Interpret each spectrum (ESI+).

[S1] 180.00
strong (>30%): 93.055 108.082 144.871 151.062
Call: Likely inorganic or metal-containing ion. This scan alone may not settle the call. Retention 121 s.

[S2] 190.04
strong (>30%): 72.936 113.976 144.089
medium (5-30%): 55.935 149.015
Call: Likely inorganic or metal-containing ion. This scan alone may not settle the call. Retention 122 s.

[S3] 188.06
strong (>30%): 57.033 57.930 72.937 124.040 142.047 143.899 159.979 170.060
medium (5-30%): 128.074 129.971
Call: Likely inorganic or metal-containing ion. This scan alone may not settle the call. Retention 122 s.

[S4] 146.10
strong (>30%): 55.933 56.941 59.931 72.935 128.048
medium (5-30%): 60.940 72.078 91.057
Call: Likely inorganic or metal-containing ion. This scan alone may not settle the call. Retention 123 s.

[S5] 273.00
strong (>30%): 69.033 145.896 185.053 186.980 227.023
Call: Likely inorganic or metal-containing ion. This scan alone may not settle the call. Retention 122 s.

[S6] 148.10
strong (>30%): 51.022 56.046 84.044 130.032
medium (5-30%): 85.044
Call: Likely inorganic or metal-containing ion. This scan alone may not settle the call. Retention 123 s.

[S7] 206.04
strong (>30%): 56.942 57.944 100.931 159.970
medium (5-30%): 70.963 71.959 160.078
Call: Likely inorganic or metal-containing ion. This scan alone may not settle the call. Retention 122 s.

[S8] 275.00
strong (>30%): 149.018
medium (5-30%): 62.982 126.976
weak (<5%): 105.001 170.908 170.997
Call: Likely inorganic or metal-containing ion. This scan alone may not settle the call. Retention 122 s.

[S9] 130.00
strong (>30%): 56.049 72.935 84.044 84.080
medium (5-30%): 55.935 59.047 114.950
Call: Likely inorganic or metal-containing ion. This scan alone may not settle the call. Retention 121 s.

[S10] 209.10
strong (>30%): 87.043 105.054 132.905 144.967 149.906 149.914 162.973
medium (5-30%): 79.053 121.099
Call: Likely inorganic or metal-containing ion. This scan alone may not settle the call. Retention 121 s.

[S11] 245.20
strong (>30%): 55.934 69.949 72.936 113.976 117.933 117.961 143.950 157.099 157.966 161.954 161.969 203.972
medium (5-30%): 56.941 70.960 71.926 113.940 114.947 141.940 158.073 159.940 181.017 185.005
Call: Likely inorganic or metal-containing ion. Retention 121 s.

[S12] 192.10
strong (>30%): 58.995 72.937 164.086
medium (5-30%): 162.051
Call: Likely inorganic or metal-containing ion. This scan alone may not settle the call. Retention 123 s.

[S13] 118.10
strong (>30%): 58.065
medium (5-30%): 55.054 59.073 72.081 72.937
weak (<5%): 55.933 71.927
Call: No formula scored well. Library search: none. Retention 123 s.

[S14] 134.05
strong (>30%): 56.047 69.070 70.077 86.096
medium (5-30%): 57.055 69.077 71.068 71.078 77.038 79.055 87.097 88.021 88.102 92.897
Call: Likely inorganic or metal-containing ion. This scan alone may not settle the call. Retention 122 s.

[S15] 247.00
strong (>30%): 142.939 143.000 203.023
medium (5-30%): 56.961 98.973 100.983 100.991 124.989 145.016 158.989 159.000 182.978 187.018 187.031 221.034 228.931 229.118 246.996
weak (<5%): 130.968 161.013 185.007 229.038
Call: Likely inorganic or metal-containing ion. This scan alone may not settle the call. Retention 122 s.

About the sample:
Species: Mus musculus
Acquired on: ABI Sciex 5600 TripleTOF
Treatment: none (chow diet)
Genotype: wild type
Material: serum
Run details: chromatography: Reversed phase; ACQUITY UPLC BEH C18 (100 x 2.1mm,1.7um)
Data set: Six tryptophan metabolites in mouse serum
